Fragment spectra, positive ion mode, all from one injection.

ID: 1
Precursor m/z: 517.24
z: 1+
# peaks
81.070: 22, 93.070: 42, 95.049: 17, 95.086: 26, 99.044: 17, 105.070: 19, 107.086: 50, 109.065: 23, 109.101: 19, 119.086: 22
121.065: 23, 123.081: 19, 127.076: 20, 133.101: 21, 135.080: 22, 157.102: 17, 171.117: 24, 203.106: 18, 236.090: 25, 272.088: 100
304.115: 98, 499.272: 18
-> By mass alone: 127.076 C7H11O2+, 123.081 C8H11O+, 119.086 C9H11+, 109.101 C8H13+, 109.065 C7H9O+, 107.086 C8H11+, 105.070 C8H9+, 99.044 C5H7O2+, 95.086 C7H11+, 95.049 C6H7O+, 93.070 C7H9+, 81.070 C6H9+. No confident formula. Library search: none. RT = 557 s

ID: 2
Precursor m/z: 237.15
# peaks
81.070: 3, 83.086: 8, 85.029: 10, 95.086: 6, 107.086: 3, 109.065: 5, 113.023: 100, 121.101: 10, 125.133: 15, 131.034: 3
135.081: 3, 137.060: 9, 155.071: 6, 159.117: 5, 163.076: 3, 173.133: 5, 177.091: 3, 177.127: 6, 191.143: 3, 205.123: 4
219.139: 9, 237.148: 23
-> By mass alone: 155.071 C8H11O3+, 125.133 C9H17+, 121.101 C9H13+, 113.023 C5H5O3+, 109.065 C7H9O+, 95.086 C7H11+, 85.029 C4H5O2+, 83.086 C6H11+. No confident formula. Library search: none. RT = 560 s

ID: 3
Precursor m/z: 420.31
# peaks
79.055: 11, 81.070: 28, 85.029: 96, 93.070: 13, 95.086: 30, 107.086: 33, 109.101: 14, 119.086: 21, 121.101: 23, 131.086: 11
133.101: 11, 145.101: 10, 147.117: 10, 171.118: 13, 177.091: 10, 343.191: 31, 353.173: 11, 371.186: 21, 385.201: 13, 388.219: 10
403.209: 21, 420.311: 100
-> By mass alone: 147.117 C11H15+, 131.086 C10H11+, 121.101 C9H13+, 119.086 C9H11+, 109.101 C8H13+, 107.086 C8H11+, 95.086 C7H11+, 93.070 C7H9+, 85.029 C4H5O2+, 81.070 C6H9+, 79.055 C6H7+. No confident formula. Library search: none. RT = 591 s

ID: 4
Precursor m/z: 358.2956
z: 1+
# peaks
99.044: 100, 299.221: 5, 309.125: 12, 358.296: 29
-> By mass alone: 99.044 C5H7O2+. No confident formula. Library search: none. RT = 593 s

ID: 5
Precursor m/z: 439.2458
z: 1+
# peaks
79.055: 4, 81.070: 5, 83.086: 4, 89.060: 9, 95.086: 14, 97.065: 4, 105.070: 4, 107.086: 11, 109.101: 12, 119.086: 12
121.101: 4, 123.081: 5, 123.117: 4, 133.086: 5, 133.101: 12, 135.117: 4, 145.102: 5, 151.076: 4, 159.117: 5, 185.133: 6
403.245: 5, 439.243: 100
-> By mass alone: 135.117 C10H15+, 123.117 C9H15+, 123.081 C8H11O+, 121.101 C9H13+, 119.086 C9H11+, 109.101 C8H13+, 107.086 C8H11+, 105.070 C8H9+, 97.065 C6H9O+, 95.086 C7H11+, 89.060 C4H9O2+, 83.086 C6H11+, 81.070 C6H9+, 79.055 C6H7+. Often a marker: 89.060 (polyethylene glycol unit); isomers are possible. No confident formula. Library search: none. RT = 652 s

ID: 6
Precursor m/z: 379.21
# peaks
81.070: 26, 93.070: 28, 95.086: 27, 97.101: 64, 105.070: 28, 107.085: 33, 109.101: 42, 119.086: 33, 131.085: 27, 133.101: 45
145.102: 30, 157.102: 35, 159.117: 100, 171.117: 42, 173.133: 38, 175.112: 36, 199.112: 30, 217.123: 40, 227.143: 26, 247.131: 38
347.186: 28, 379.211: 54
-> By mass alone: 173.133 C13H17+, 131.085 C10H11+, 119.086 C9H11+, 109.101 C8H13+, 107.085 C8H11+, 105.070 C8H9+, 97.101 C7H13+, 95.086 C7H11+, 93.070 C7H9+, 81.070 C6H9+. No confident formula. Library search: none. RT = 583 s

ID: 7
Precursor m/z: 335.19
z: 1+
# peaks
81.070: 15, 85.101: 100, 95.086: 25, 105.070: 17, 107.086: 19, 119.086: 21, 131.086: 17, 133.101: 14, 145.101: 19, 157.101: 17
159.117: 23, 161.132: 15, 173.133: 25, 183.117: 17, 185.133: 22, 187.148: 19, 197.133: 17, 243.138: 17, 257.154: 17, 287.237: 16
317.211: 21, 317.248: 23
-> By mass alone: 173.133 C13H17+, 161.132 C12H17+, 131.086 C10H11+, 119.086 C9H11+, 107.086 C8H11+, 105.070 C8H9+, 95.086 C7H11+, 85.101 C6H13+, 81.070 C6H9+. No confident formula. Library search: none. RT = 584 s

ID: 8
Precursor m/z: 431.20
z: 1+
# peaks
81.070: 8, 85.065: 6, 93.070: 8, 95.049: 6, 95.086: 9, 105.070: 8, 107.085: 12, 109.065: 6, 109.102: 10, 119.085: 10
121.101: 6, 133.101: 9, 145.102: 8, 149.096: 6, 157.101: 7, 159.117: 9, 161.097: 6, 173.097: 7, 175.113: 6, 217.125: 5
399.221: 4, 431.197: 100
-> By mass alone: 149.096 C10H13O+, 121.101 C9H13+, 119.085 C9H11+, 109.102 C8H13+, 109.065 C7H9O+, 107.085 C8H11+, 105.070 C8H9+, 95.086 C7H11+, 95.049 C6H7O+, 93.070 C7H9+, 85.065 C5H9O+, 81.070 C6H9+. No confident formula. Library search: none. RT = 601 s

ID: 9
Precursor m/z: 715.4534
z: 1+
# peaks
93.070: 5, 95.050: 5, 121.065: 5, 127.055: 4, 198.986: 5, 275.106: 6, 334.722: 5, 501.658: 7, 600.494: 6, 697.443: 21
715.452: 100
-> By mass alone: 95.050 C6H7O+, 93.070 C7H9+. No confident formula. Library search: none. RT = 549 s

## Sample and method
Source given for the study: environmental samples
MS platform: Q Exactive
Sample metadata: method: C18 reverse phase, positive ESI, Q Exactive; extract: PPL solid-phase extraction, methanol elution; material: seawater dissolved organic matter; latitude and longitude as deposited: 34.85 N, 121.49 W
Study: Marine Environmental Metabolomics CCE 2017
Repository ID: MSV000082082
